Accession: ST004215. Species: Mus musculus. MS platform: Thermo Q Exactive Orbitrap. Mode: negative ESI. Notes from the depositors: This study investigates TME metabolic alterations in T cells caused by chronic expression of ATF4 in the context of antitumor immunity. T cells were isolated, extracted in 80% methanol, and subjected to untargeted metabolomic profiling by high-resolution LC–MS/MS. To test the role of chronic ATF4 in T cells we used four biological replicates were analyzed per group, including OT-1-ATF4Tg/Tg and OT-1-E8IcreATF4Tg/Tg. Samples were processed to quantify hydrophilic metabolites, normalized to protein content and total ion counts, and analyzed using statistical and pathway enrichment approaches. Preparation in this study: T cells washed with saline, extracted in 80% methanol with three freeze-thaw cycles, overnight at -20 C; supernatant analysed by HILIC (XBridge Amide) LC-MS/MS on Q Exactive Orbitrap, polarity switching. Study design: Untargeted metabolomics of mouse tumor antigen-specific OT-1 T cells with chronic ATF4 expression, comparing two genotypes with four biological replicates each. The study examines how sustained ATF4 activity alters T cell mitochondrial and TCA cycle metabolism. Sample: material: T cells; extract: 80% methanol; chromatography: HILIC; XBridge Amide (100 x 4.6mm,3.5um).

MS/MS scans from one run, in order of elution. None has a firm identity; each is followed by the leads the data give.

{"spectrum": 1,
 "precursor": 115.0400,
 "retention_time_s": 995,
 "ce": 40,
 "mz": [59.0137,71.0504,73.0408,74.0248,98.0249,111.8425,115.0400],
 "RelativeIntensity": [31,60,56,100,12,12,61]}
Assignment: The ion is C5H7O3-.

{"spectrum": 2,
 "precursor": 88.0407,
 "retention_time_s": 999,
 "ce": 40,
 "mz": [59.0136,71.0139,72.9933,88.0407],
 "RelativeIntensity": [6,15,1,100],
 "label": ["C2H3O2- (CH3N lost)","C3H3O2- (NH3 lost)","","C3H6NO2- (precursor)"]}
Assignment: Likely formula C3H7NO2 ([M-H]-, ion C3H6NO2-). Confidence 0.79.
Structure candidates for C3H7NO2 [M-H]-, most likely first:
- Alanine, CC(N)C(=O)O: 27%
- beta-Alanine, NCCC(=O)O: 7%
- not listed: 66%

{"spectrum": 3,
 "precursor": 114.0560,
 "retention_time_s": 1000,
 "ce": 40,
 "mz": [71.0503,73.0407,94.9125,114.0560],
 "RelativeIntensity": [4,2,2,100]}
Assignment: The ion is C5H8NO2-.

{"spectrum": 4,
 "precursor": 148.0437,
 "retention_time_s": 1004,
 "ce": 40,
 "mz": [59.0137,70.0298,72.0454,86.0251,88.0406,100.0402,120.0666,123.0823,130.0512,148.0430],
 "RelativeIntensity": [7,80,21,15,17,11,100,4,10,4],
 "label": ["C2H3O2- (C3H7NS lost)","C3H4NO- (C2H6OS lost)","C3H6NO- (C2H4OS lost)","C3H4NO2- (C2H6S lost)","C3H6NO2- (C2H4S lost)","C4H6NO2- (CH4S lost)","","","","C5H10NO2S- (precursor)"]}
Assignment: The ion is C5H10NO2S-. Likely class: Carboxylic acids and derivatives. Confidence 0.94. The spectrum may be mixed.

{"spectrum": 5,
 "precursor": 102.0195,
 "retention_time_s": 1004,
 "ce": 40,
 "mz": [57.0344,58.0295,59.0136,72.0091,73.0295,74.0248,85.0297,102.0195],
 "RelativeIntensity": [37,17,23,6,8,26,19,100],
 "label": ["","C2H4NO- (CO2 lost)","C2H3O2- (HNCO lost)","C2H2NO2- (CH2O lost)","","C2H4NO2- (CO lost)","","C3H4NO3- (precursor)"]}
Assignment: The ion is C3H4NO3-. Confidence 1.00.

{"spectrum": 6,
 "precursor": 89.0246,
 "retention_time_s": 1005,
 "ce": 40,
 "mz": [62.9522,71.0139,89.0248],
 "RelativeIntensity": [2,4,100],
 "label": ["","C3H3O2- (H2O lost)","C3H5O3- (precursor)"]}
Assignment: Best ion formula, uncertain: C3H5O3-. Confidence 0.64.
Structure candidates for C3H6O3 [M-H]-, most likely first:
- Lactic acid, CC(O)C(=O)O: 8%
- Glyceraldehyde, O=CC(O)CO: 6%
- 3,3-dihydroxypropanal, O=CCC(O)O: 3%
- not listed: 83%

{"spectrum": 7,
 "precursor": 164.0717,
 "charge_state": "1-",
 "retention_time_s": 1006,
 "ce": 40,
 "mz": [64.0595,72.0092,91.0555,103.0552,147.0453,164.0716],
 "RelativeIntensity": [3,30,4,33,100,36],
 "label": ["","C2H2NO2- (C7H8 lost)","","C8H7- (CH3NO2 lost)","C9H7O2- (NH3 lost)","C9H10NO2- (precursor)"]}
Assignment: Likely Phenylalanine, NC(Cc1ccccc1)C(=O)O (C9H11NO2, [M-H]-). Confidence 0.74.
Structure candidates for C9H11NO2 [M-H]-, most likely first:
- Phenylalanine, NC(Cc1ccccc1)C(=O)O: 74%
- not listed: 26%

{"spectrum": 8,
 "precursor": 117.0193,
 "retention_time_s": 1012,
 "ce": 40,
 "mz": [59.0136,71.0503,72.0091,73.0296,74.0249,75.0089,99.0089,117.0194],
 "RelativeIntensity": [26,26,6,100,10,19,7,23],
 "label": ["C2H3O2- (C2H2O2 lost)","","","C3H5O2- (CO2 lost)","","C2H3O3- (C2H2O lost)","C4H3O3- (H2O lost)","C4H5O4- (precursor)"]}
Assignment: Tentatively Succinic acid, O=C(O)CCC(=O)O (C4H6O4, [M-H]-). Confidence 0.56. The spectrum may be mixed.
Structure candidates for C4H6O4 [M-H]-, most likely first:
- Succinic acid, O=C(O)CCC(=O)O: 56%
- not listed: 44%

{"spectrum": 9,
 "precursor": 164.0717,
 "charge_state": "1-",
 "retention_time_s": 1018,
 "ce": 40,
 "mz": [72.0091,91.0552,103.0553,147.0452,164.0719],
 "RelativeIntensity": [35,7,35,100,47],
 "label": ["C2H2NO2- (C7H8 lost)","C7H7- (piece *Cc1ccccc1)","C8H7- (CH3NO2 lost)","C9H7O2- (NH3 lost)","C9H10NO2- (precursor)"]}
Assignment: Likely Phenylalanine, NC(Cc1ccccc1)C(=O)O (C9H11NO2, [M-H]-). Confidence 0.74.
Structure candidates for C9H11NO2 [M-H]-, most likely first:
- Phenylalanine, NC(Cc1ccccc1)C(=O)O: 74%
- not listed: 26%

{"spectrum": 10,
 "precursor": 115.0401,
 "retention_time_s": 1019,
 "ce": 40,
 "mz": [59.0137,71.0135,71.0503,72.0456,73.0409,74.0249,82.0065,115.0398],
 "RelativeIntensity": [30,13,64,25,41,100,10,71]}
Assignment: The ion is C5H7O3-.

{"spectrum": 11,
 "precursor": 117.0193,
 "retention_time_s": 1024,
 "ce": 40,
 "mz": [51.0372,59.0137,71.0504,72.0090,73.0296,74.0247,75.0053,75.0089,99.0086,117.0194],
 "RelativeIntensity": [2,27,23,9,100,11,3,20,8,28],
 "label": ["","C2H3O2- acetate or sugar cross-ring ion","","","C3H5O2- (CO2 lost)","","","C2H3O3- (C2H2O lost)","C4H3O3- (H2O lost)","C4H5O4- (precursor)"]}
Assignment: Likely Succinic acid, O=C(O)CCC(=O)O (C4H6O4, [M-H]-). Confidence 0.76. The spectrum may be mixed.
Structure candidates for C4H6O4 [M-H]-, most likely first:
- Succinic acid, O=C(O)CCC(=O)O: 76%
- not listed: 24%

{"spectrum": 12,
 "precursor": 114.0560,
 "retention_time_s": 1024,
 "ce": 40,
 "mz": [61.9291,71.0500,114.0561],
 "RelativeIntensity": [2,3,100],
 "label": ["","C4H7O- (HNCO lost)","C5H8NO2- (precursor)"]}
Assignment: Likely formula C5H9NO2 ([M-H]-, ion C5H8NO2-). This scan alone may not settle the call. Confidence 0.85.
Structure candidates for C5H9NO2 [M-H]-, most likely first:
- Proline, O=C(O)C1CCCN1: 26%
- 2-hydroxypent-4-enamide, C=CCC(O)C(N)=O: 4%
- not listed: 70%

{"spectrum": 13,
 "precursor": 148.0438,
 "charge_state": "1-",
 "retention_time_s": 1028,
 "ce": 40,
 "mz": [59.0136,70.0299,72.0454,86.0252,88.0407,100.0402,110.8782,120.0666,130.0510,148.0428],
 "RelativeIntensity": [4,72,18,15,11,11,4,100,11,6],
 "label": ["C2H3O2- (C3H7NS lost)","C3H4NO- (C2H6OS lost)","C3H6NO- (C2H4OS lost)","C3H4NO2- (C2H6S lost)","C3H6NO2- (C2H4S lost)","C4H6NO2- (CH4S lost)","","","","C5H10NO2S- (precursor)"]}
Assignment: The ion is C5H10NO2S-. Confidence 0.94. The spectrum may be mixed.

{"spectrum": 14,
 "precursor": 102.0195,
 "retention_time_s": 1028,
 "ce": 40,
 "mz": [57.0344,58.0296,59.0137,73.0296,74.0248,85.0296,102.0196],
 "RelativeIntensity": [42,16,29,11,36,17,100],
 "label": ["","C2H4NO- (CO2 lost)","C2H3O2- (HNCO lost)","","C2H4NO2- (CO lost)","","C3H4NO3- (precursor)"]}
Assignment: The ion is C3H4NO3-. Confidence 1.00.

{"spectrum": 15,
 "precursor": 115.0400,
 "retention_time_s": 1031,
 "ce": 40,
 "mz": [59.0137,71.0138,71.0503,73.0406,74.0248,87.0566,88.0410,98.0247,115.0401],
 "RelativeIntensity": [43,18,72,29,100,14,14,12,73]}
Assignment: The ion is C5H7O3-.

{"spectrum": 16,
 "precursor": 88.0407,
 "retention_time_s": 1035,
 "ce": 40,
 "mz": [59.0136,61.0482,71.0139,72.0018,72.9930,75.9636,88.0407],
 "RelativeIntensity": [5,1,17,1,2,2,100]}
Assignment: Neutral losses: NH3 to 71.0139. Fragments with one fitting formula: 71.0139 C3H3O2-, 59.0136 C2H3O2-.

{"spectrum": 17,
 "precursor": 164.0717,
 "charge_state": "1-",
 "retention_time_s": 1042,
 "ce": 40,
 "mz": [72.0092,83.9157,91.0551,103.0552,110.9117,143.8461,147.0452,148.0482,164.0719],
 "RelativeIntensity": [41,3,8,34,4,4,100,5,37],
 "label": ["C2H2NO2- (C7H8 lost)","","C7H7- (piece *Cc1ccccc1)","C8H7- (CH3NO2 lost)","","","C9H7O2- (NH3 lost)","","C9H10NO2- (precursor)"]}
Assignment: Likely Phenylalanine, NC(Cc1ccccc1)C(=O)O (C9H11NO2, [M-H]-). Confidence 0.73.
Structure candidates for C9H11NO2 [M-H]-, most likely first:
- Phenylalanine, NC(Cc1ccccc1)C(=O)O: 73%
- not listed: 27%

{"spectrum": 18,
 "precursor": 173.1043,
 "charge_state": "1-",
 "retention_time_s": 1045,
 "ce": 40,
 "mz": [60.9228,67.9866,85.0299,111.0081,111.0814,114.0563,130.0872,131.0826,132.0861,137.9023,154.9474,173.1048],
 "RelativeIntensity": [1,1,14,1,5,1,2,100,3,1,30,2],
 "label": ["","","C4H5O2- (C2H8N4 lost)","","","","","C5H11N2O2- (CH2N2 lost)","","","","C6H13N4O2- (precursor)"]}
Assignment: Likely Arginine, NC(N)=NCCCC(N)C(=O)O (C6H14N4O2, [M-H]-). Confidence 0.88.
Structure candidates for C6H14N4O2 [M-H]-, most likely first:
- Arginine, NC(N)=NCCCC(N)C(=O)O: 88%
- not listed: 12%

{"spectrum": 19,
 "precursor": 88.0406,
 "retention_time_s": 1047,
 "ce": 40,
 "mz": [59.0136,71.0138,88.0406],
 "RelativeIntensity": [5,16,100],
 "label": ["C2H3O2- (CH3N lost)","C3H3O2- (NH3 lost)","C3H6NO2- (precursor)"]}
Assignment: [M-H]- of C3H7NO2; a weak lead is Alanine, CC(N)C(=O)O or something close to it. Confidence 0.53.
Structure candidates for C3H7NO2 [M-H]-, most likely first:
- Alanine, CC(N)C(=O)O: 41%
- beta-Alanine, NCCC(=O)O: 6%
- not listed: 53%

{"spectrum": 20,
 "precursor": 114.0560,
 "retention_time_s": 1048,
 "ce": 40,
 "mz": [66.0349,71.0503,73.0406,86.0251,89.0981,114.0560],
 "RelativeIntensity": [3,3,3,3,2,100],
 "label": ["C4H4N- (CH4O2 lost)","C4H7O- (HNCO lost)","","C3H4NO2- (C2H4 lost)","","C5H8NO2- (precursor)"]}
Assignment: Likely formula C5H9NO2 ([M-H]-, ion C5H8NO2-). Confidence 0.82.

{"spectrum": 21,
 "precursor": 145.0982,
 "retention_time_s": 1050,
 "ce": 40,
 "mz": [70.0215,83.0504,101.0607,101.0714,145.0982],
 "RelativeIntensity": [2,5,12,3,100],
 "label": ["","C5H7O- (CH6N2O lost)","C5H9O2- (CH4N2 lost)","C4H9N2O- (C2H4O lost)","C6H13N2O2- (precursor)"]}
Assignment: Likely formula C6H14N2O2 ([M-H]-, ion C6H13N2O2-). Confidence 0.71.
Structure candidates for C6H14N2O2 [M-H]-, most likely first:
- 2-(hydrazinylmethyl)pentanoic acid, CCCC(CNN)C(=O)O: 7%
- 2-(hydrazinylmethyl)-3-methylbutanoic acid, CC(C)C(CNN)C(=O)O: 4%
- not listed: 89%

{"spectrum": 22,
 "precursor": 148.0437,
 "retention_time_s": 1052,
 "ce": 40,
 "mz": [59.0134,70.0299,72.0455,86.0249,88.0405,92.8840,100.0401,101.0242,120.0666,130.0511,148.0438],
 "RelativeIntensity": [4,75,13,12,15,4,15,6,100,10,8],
 "label": ["","C3H4NO- (C2H6OS lost)","C3H6NO- (C2H4OS lost)","C3H4NO2- (C2H6S lost)","C3H6NO2- (C2H4S lost)","","C4H6NO2- (CH4S lost)","","","","C5H10NO2S- (precursor)"]}
Assignment: The ion is C5H10NO2S-. Confidence 0.94. The spectrum may be mixed.

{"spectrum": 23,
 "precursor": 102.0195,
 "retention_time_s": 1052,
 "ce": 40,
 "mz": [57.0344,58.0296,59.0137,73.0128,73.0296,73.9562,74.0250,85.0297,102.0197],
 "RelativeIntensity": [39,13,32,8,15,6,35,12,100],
 "label": ["","C2H4NO- (CO2 lost)","C2H3O2- (HNCO lost)","","","","C2H4NO2- (CO lost)","","C3H4NO3- (precursor)"]}
Assignment: The ion is C3H4NO3-. Likely class: Carboxylic acids and derivatives. Confidence 1.00.

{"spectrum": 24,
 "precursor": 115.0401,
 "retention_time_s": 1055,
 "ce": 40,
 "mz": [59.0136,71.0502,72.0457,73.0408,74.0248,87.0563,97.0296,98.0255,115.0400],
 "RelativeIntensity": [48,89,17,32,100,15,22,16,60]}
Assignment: The ion is C5H7O3-.

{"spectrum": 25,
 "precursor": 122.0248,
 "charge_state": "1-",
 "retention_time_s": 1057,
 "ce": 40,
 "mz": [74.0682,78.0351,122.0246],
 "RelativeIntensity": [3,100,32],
 "label": ["","C5H4N- (CO2 lost)","C6H4NO2- (precursor)"]}
Assignment: Likely formula C6H5NO2 ([M-H]-, ion C6H4NO2-). This scan alone may not settle the call. Confidence 0.90.
Structure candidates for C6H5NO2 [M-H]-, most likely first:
- nicotinic acid, O=C(O)c1cccnc1: 14%
- Isonicotinic acid, O=C(O)c1ccncc1: 4%
- not listed: 82%

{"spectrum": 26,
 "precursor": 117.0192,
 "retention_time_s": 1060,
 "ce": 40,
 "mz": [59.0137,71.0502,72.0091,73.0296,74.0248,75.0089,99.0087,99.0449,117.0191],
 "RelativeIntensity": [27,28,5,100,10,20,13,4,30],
 "label": ["C2H3O2- (C2H2O2 lost)","","","C3H5O2- (CO2 lost)","","C2H3O3- (C2H2O lost)","C4H3O3- (H2O lost)","","C4H5O4- (precursor)"]}
Assignment: Tentatively Succinic acid, O=C(O)CCC(=O)O (C4H6O4, [M-H]-). Confidence 0.56. The spectrum may be mixed.
Structure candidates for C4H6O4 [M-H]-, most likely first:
- Succinic acid, O=C(O)CCC(=O)O: 56%
- not listed: 44%

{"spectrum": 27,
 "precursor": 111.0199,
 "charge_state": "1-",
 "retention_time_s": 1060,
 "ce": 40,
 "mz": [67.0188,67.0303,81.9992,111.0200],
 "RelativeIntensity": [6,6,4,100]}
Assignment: The ion is C4H3N2O2-.

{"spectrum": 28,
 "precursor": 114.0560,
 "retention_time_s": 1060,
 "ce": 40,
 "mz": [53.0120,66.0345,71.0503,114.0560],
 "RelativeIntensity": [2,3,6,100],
 "label": ["","C4H4N- (CH4O2 lost)","C4H7O- (HNCO lost)","C5H8NO2- (precursor)"]}
Assignment: Likely formula C5H9NO2 ([M-H]-, ion C5H8NO2-). Confidence 0.75.

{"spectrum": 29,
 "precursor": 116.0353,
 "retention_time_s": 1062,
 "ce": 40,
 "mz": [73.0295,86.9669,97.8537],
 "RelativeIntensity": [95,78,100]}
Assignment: Likely formula C4H7NO3 ([M-H]-, ion C4H6NO3-). The spectrum may be mixed.
